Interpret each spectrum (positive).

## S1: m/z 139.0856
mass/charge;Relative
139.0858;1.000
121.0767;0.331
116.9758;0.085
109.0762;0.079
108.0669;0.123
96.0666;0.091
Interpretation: Likely formula C7H10N2O ([M+H]+, ion C7H11N2O+). tR 5.5 min.

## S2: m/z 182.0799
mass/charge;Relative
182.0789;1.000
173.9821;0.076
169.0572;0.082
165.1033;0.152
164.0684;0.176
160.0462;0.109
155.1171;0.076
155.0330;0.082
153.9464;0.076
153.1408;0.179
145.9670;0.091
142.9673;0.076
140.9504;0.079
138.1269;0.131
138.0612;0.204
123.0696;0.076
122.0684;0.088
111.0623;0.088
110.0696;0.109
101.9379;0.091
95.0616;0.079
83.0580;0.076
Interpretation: Tentative composition C9H12NO3+. A better scan would help confirm this. tR 5.6 min.

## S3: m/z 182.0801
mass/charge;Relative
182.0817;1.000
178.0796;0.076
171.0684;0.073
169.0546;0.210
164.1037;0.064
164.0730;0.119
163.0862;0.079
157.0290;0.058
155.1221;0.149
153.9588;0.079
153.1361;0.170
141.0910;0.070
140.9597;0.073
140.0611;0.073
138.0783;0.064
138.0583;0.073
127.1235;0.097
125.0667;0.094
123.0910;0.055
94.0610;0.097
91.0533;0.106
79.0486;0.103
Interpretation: Small ions: 91.0533 C7H7+. tR 5.6 min.

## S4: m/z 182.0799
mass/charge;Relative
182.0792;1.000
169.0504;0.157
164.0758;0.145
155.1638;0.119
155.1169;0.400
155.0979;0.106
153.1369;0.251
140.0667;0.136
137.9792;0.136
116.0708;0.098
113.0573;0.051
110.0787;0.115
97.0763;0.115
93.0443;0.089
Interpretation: Tentative composition C9H12NO3+. A better scan would help confirm this. Much of the strong signal is not assigned to this ion. tR 5.6 min.

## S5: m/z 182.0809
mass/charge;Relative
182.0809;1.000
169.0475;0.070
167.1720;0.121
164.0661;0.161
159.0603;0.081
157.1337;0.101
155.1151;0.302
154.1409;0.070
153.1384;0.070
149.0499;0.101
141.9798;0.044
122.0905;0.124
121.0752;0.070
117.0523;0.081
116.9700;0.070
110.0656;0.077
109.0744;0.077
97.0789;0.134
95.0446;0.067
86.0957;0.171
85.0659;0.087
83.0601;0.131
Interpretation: Tentative composition C9H12NO3+. tR 5.6 min.

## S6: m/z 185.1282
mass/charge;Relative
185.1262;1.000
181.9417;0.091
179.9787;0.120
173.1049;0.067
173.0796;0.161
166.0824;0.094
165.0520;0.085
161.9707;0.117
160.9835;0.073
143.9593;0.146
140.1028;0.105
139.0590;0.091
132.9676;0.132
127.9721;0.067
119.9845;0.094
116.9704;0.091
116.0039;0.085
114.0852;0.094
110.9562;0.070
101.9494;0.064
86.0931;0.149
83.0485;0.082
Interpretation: Tentative composition C9H17N2O2+. tR 5.7 min.

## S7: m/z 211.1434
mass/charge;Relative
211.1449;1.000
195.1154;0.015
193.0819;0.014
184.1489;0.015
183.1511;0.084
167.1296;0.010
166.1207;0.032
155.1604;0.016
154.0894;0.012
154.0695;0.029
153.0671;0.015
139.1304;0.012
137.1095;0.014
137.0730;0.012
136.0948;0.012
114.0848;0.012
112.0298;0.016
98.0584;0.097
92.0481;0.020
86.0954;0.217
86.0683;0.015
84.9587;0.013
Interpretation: Neutral losses: CH3NO to 166.1207. Small ions: 86.0954 C5H12N+. tR 5.7 min.

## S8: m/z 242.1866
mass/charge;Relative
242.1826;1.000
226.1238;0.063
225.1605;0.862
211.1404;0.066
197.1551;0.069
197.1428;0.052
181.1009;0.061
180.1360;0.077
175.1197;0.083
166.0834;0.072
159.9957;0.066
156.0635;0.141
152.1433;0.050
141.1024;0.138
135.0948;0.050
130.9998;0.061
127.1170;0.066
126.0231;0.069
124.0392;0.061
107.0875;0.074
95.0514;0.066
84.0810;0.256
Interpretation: Likely formula C12H23N3O2 ([M+H]+, ion C12H24N3O2+). tR 5.7 min.

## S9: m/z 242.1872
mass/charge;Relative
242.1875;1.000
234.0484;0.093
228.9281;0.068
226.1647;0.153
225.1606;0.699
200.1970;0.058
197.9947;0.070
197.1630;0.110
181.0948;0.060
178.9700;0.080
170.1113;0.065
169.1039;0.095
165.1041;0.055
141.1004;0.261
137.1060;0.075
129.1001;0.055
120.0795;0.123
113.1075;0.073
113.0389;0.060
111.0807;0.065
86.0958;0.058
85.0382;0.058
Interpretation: Neutral losses: NH3 to 225.1606. Small ions: 113.1075 C6H13N2+, 111.0807 C7H11O+, 86.0958 C5H12N+. tR 5.8 min.

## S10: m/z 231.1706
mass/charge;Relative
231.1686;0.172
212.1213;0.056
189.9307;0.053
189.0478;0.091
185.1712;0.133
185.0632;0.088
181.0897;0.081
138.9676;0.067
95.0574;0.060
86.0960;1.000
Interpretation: Tentative composition C11H23N2O3+. tR 5.8 min.
Peaks:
  86.0960 C5H12N+
  231.1686 C11H23N2O3+ (precursor)
Chance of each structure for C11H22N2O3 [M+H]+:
  Leucylvaline, CC(C)CC(N)C(=O)NC(C(=O)O)C(C)C: 0.14
  not listed: 0.86

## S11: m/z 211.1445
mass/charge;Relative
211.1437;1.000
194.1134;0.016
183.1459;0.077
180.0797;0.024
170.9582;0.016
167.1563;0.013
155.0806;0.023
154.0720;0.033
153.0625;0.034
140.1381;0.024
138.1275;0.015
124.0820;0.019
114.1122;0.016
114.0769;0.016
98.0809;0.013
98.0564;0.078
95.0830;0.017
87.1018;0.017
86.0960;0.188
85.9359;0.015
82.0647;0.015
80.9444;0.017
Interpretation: Ion formula C11H19N2O2+; adduct and structure open. tR 5.9 min.

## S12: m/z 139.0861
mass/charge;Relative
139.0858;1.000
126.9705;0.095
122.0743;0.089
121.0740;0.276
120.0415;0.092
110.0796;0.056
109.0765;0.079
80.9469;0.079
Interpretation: Ion formula C7H11N2O+; adduct and structure open. A better scan would help confirm this. tR 6.0 min.

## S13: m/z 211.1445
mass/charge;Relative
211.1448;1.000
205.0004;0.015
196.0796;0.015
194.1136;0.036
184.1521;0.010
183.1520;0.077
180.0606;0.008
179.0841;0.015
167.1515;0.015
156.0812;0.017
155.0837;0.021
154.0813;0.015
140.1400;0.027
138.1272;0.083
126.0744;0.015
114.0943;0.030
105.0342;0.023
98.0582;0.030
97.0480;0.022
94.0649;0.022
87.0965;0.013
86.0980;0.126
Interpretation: Small ions: 138.1272 C9H16N+, 94.0649 C6H8N+. tR 6.1 min.

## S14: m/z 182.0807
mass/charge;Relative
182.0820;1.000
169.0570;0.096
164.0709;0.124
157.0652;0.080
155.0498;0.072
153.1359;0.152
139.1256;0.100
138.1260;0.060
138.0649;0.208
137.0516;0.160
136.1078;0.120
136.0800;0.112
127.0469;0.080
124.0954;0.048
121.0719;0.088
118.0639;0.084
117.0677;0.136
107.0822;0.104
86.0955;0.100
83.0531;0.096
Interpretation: Neutral losses: CH2O2 + H2O to 118.0639. Small ions: 118.0639 C8H8N+. tR 6.1 min.

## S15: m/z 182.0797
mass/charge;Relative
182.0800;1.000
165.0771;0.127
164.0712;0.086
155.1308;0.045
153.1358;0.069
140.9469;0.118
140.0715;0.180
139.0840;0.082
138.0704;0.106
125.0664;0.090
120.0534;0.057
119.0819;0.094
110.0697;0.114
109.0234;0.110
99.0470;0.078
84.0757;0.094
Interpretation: Tentative composition C9H12NO3+. A better scan would help confirm this. tR 6.1 min.

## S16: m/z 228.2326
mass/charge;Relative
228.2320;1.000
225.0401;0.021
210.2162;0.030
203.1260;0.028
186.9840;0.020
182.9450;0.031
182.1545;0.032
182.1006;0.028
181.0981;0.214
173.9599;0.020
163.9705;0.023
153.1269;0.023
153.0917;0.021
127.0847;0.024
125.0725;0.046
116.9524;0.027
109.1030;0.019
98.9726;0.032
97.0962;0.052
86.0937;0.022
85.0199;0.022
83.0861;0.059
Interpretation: Tentative composition C14H30NO+. A better scan would help confirm this. tR 6.3 min.

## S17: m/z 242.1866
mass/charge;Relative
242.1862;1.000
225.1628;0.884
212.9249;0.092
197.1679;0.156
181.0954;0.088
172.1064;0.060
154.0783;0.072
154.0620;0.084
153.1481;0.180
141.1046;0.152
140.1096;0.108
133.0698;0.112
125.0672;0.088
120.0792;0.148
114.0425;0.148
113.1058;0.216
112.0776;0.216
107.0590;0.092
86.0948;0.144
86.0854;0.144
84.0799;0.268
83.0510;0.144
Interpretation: Tentative composition C12H24N3O2+. A better scan would help confirm this. tR 6.3 min.

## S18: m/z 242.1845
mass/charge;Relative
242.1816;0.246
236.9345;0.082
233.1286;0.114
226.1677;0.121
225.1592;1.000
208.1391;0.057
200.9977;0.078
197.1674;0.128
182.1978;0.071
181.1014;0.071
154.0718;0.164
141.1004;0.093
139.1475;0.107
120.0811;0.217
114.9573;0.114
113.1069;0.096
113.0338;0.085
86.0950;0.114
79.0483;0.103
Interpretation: Tentative composition C12H24N3O2+. A better scan would help confirm this. tR 6.4 min.
Peaks:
  86.0950 C5H12N+
  113.0338 C4H5N2O2+
  113.1069 C6H13N2+
  120.0811 C8H10N+
  139.1475 C10H19+
  141.1004 C7H13N2O+
  154.0718 C7H10N2O2+•
  225.1592 C12H21N2O2+ loss of NH3

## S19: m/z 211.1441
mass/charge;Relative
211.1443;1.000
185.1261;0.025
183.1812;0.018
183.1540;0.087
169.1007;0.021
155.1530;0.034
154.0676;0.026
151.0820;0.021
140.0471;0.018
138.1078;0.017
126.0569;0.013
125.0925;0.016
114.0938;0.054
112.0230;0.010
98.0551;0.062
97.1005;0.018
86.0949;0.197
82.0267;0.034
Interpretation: Likely formula C11H18N2O2 ([M+H]+, ion C11H19N2O2+). tR 6.4 min.

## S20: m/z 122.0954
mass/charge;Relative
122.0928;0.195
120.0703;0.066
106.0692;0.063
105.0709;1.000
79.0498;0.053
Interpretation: Ion formula C8H12N+; adduct and structure open. A better scan would help confirm this. tR 6.5 min.

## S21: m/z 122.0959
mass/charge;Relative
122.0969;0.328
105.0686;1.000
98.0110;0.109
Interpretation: Ion formula C8H12N+; adduct and structure open. A better scan would help confirm this. tR 6.5 min.
Peaks:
  105.0686 C8H9+ loss of NH3
  122.0969 C8H12N+ (precursor)

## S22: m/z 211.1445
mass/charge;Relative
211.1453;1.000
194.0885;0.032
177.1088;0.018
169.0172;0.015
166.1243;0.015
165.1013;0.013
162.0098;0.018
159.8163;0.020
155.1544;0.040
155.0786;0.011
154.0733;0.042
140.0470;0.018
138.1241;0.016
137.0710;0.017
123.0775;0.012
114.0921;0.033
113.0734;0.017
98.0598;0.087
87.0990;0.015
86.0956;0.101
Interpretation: Tentative formulas, best first: C11H19N2O2+, score 0.35. Neutral losses: C2H6O to 165.1013. Small ions: 155.1544 C9H19N2+, 86.0956 C5H12N+. tR 6.5 min.

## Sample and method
Organism or sample type: Citrobacter freundii
Acquired on: maXis 4G
Run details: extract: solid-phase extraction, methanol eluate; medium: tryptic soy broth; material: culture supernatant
Study: AMG Bloom Attack
Keywords: bacteria, cultures, bloom
